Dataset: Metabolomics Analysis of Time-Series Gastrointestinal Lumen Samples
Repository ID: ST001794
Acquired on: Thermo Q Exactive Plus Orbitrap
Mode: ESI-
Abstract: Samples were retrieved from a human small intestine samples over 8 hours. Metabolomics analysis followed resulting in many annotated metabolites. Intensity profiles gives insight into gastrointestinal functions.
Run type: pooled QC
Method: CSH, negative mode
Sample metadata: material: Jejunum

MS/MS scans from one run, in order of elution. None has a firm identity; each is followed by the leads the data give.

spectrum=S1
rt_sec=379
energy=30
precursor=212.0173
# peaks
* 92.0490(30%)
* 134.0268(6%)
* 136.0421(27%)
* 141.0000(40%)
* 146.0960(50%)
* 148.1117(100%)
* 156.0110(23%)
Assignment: Unknown. The spectrum may be mixed.

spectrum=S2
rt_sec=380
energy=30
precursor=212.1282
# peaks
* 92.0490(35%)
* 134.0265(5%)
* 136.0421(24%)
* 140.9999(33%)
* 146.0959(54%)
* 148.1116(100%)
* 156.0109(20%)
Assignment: Neutral losses: CH2O2 + H2O to 148.1116. The spectrum may be mixed.

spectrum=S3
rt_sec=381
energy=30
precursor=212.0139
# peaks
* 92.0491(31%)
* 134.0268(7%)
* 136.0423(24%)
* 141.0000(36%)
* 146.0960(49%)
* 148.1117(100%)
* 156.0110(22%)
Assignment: No annotation. The spectrum may be mixed.

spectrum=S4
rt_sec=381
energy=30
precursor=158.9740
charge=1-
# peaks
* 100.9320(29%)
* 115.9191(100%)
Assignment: Likely inorganic or metal-containing ion. Confidence 0.80.

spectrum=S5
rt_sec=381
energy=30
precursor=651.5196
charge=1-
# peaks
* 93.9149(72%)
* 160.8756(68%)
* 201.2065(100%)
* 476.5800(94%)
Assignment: Likely inorganic or metal-containing ion. Confidence 0.65.

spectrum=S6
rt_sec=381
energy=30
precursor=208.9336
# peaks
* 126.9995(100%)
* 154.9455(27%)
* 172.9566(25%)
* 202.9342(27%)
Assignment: Likely inorganic or metal-containing ion. This scan alone may not settle the call. Confidence 0.78.

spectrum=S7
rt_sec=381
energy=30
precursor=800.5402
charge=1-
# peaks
* 269.2478(100%) <C17H33O2->
* 718.5372(25%) <C39H77NO8P- loss of C4H2O2>
Assignment: Best ion formula, uncertain: C43H79NO10P-. This scan alone may not settle the call. Confidence 0.69.

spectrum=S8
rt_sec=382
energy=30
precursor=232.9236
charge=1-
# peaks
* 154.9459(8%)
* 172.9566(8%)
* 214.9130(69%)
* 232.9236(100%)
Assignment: Likely inorganic or metal-containing ion. Confidence 0.80.

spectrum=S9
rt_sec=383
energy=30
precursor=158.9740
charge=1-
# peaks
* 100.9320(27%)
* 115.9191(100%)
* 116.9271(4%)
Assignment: Likely inorganic or metal-containing ion. Confidence 0.80.

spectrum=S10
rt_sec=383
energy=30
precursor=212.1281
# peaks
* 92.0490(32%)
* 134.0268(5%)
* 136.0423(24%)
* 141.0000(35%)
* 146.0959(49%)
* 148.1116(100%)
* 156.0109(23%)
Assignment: Neutral losses: CH2O2 + H2O to 148.1116. The spectrum may be mixed.

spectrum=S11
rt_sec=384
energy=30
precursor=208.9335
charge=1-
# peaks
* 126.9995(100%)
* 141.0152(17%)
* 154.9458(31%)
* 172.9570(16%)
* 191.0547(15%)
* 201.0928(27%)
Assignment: Likely inorganic or metal-containing ion. This scan alone may not settle the call. Confidence 0.78.

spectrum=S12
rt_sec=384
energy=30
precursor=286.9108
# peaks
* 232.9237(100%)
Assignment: Likely inorganic or metal-containing ion. This scan alone may not settle the call. Confidence 0.78.

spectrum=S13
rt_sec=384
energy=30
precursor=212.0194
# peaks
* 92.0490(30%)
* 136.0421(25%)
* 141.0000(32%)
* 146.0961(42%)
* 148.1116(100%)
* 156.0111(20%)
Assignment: Unknown. The spectrum may be mixed.

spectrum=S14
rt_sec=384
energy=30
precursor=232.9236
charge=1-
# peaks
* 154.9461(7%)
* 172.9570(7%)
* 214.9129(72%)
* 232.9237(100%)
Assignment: Likely inorganic or metal-containing ion. Confidence 0.80.

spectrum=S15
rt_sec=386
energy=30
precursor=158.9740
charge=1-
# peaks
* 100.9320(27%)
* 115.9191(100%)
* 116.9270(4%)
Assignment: Likely inorganic or metal-containing ion. Confidence 0.80.
